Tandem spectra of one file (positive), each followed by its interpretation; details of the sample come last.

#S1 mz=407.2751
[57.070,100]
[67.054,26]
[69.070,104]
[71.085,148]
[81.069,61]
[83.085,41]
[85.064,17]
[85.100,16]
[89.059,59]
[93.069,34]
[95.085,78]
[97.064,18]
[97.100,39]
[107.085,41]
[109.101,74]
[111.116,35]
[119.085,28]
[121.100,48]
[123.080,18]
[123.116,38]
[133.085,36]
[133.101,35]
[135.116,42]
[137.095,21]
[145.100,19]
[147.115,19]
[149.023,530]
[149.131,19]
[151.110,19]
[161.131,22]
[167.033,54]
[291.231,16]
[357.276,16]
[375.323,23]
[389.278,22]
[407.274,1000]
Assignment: Small ions: 135.116 C10H15+, 109.101 C8H13+, 95.085 C7H11+, 89.059 C4H9O2+, 81.069 C6H9+, 71.085 C5H11+, 69.070 C5H9+, 57.070 C4H9+. Formula: undetermined. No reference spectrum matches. It comes off at 658 s.

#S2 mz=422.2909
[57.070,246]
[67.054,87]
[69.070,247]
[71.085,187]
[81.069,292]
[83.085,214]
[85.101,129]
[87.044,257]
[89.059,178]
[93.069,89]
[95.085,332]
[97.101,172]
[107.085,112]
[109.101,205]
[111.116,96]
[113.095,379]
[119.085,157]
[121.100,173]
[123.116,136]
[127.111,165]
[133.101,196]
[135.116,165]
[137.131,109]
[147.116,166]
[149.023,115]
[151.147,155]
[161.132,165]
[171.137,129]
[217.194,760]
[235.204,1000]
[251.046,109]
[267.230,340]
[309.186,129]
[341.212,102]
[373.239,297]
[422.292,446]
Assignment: Likely formula C21H40O5S ([M+NH4]+, ion C21H44NO5S+). It comes off at 662 s.

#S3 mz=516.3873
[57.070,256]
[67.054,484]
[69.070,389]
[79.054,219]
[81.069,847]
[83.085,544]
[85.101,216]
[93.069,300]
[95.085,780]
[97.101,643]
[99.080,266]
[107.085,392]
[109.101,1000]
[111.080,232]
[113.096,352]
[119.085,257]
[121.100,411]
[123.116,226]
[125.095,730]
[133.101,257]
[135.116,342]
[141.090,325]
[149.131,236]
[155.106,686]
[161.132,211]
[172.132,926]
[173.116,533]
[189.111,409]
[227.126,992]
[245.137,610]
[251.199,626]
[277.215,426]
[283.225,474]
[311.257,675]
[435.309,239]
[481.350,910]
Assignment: Precursor loses H2O + NH3 to 481.350. Ion formula C28H54NO7+; adduct and structure open. This scan alone may not settle the call. It comes off at 667 s.

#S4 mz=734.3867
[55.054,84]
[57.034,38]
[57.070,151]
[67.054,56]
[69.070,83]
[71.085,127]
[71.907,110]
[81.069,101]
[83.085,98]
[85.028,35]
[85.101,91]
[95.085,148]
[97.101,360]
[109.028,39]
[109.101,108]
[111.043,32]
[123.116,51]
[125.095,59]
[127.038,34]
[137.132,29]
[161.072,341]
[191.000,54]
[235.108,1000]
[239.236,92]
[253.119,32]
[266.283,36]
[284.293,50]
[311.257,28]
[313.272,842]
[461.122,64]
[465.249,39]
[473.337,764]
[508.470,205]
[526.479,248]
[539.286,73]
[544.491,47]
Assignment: Small ions: 109.101 C8H13+, 97.101 C7H13+, 95.085 C7H11+, 85.101 C6H13+, 83.085 C6H11+, 81.069 C6H9+, 71.085 C5H11+, 57.070 C4H9+. Formula: undetermined. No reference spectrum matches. It comes off at 668 s.

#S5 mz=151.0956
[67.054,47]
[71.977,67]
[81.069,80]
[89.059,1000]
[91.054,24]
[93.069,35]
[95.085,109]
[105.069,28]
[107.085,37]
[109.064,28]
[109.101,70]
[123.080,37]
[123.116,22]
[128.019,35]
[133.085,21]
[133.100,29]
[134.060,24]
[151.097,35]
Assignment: Likely Triethylene glycol, OCCOCCOCCO (C6H14O4, [M+H]+). It comes off at 671 s.
Structure candidates for C6H14O4 [M+H]+, most likely first: 0.77 Triethylene glycol, OCCOCCOCCO | 0.23 other

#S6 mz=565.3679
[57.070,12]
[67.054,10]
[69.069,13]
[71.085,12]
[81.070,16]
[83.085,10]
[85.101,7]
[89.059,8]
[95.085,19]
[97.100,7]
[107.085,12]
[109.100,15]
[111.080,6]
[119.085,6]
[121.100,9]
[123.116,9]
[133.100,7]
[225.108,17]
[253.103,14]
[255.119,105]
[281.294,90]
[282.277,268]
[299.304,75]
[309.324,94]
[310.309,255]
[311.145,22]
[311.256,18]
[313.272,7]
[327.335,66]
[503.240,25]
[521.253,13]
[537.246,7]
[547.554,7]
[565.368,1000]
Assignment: Ion formula C30H54NaO8+; adduct and structure open. This ion alone may not settle the call. It comes off at 675 s.

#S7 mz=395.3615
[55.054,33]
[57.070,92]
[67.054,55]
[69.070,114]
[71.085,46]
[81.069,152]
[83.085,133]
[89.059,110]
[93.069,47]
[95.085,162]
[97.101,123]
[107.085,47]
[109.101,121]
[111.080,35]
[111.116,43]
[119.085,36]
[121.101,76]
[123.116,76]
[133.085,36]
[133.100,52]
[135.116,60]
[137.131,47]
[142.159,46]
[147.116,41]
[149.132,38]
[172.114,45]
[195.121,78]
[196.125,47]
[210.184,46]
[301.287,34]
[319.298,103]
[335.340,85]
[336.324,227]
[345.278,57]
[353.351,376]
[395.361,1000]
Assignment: Precursor loses C2H2O to 353.351, C2H4O2 to 335.340. Best ion formula, uncertain: C24H47N2O2+. It comes off at 675 s.

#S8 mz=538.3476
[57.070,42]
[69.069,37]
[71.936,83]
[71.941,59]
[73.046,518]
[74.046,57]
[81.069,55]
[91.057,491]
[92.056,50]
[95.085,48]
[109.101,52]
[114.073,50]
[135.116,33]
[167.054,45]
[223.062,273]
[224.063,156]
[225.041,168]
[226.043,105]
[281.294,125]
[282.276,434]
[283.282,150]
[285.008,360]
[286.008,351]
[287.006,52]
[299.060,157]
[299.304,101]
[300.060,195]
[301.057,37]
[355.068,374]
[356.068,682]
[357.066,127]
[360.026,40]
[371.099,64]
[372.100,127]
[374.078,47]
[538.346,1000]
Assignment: Best ion formula, uncertain: C28H53KNO6+. This ion alone may not settle the call. Some main peaks are unassigned, so the spectrum may be mixed. It comes off at 677 s.

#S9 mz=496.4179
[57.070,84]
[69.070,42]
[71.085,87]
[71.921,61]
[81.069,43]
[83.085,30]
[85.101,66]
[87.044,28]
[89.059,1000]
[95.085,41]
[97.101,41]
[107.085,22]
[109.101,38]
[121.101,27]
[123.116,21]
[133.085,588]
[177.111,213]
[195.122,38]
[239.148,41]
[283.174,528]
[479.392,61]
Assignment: Likely formula C26H54O7 ([M+NH4]+, ion C26H58NO7+). It comes off at 678 s.
Structure candidates for C26H54O7 [M+NH4]+, most likely first: 0.30 3,6,9,12,15,18-Hexaoxadotriacontan-1-ol, CCCCCCCCCCCCCCOCCOCCOCCOCCOCCOCCO | 0.07 CCCCCCCCCCCCC(C)OCCOCCOCCOCCOCCOCCO (in silico) | 0.63 other

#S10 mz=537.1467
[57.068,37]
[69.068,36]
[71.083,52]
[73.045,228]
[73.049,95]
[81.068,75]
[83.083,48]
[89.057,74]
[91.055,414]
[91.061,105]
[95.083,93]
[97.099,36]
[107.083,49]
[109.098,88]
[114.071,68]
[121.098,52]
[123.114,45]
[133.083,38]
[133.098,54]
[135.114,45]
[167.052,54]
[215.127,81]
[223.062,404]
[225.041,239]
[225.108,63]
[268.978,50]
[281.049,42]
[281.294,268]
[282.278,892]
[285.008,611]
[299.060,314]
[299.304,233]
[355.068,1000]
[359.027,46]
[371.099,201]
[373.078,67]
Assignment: Reads as siloxane background ion. It comes off at 678 s.

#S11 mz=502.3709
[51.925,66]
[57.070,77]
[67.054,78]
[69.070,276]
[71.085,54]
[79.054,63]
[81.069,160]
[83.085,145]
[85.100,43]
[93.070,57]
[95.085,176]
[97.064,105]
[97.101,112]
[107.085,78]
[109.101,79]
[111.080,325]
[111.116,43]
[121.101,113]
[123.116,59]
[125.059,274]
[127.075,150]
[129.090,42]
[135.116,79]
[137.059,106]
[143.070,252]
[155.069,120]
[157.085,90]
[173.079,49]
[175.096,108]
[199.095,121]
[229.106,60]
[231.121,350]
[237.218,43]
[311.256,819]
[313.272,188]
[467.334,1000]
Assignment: Precursor loses H2O + NH3 to 467.334. Best ion formula, uncertain: C27H52NO7+. It comes off at 681 s.

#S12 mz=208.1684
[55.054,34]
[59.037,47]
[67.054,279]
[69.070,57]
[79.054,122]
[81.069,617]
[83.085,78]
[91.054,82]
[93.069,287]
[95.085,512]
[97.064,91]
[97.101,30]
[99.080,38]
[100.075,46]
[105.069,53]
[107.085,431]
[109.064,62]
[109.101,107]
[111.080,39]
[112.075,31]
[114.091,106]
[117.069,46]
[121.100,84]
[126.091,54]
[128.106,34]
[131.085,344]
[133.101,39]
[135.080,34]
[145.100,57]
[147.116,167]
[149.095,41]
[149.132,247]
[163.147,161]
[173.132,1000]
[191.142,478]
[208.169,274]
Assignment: Precursor loses NH3 to 191.142, H2O + NH3 to 173.132, CH3NO to 163.147. A weak lead: FA 13:3 amide, C13H21NO, [M+H]+. It comes off at 681 s.

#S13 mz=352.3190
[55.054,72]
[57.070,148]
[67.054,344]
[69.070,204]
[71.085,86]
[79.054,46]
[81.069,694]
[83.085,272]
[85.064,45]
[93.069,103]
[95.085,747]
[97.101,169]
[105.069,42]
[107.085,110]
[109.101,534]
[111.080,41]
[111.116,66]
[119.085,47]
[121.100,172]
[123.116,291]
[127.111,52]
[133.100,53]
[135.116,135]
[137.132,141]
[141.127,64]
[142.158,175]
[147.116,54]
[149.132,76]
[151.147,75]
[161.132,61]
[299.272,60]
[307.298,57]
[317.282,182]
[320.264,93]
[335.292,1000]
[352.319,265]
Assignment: Precursor loses NH3 to 335.292, H2O + NH3 to 317.282. A weak lead: FA 22:3, C22H38O2, [M+NH4]+. It comes off at 681 s.

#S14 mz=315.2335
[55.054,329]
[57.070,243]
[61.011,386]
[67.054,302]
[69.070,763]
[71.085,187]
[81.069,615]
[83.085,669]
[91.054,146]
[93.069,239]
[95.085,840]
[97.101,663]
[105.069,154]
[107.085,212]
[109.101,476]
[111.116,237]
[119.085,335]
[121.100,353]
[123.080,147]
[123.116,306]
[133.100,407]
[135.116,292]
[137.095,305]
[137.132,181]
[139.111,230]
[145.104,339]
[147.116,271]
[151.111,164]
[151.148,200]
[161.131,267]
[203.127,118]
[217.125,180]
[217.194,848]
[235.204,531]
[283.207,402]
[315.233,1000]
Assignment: Precursor loses CH4O to 283.207. Small ions: 123.116 C9H15+, 109.101 C8H13+, 97.101 C7H13+, 95.085 C7H11+, 83.085 C6H11+, 81.069 C6H9+, 69.070 C5H9+, 55.054 C4H7+. Tentative formulas, best first: C18H35O2S+ (score 0.89, explains 100%). If right, neutral C18H34O2S, [M+H]+. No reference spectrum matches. It comes off at 683 s.

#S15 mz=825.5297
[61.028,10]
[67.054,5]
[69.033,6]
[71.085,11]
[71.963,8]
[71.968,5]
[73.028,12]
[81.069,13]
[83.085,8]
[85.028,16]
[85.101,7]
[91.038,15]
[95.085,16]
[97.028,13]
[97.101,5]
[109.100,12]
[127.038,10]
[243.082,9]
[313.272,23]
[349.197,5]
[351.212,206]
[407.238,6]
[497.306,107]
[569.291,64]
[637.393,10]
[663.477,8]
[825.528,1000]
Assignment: Small ions: 109.100 C8H13+, 97.028 C5H5O2+, 95.085 C7H11+, 91.038 C3H7O3+, 85.028 C4H5O2+, 81.069 C6H9+, 73.028 C3H5O2+, 71.085 C5H11+. Formula: undetermined. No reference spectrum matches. It comes off at 684 s.

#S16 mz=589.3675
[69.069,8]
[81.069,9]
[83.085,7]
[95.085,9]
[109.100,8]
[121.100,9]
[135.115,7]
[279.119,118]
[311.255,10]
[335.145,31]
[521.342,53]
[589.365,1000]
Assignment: Small ions: 109.100 C8H13+, 95.085 C7H11+, 83.085 C6H11+, 81.069 C6H9+, 69.069 C5H9+. Tentative formulas, best first: C32H54NaO8+ (score 0.52, explains 94%). If right, neutral C32H54O8, [M+Na]+. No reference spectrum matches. It comes off at 685 s.

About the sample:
Listed for the study as a whole: environmental samples, Synechococcus
MS platform: Q Exactive Plus
Preparation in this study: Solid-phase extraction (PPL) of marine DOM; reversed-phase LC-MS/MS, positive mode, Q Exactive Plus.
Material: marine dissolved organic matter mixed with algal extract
Method: positive mode MS2, Q Exactive Plus
Study: DOM Inter-Laboratory-LCMS-2021-Lab030
Tags: DOM, Interlab study
MassIVE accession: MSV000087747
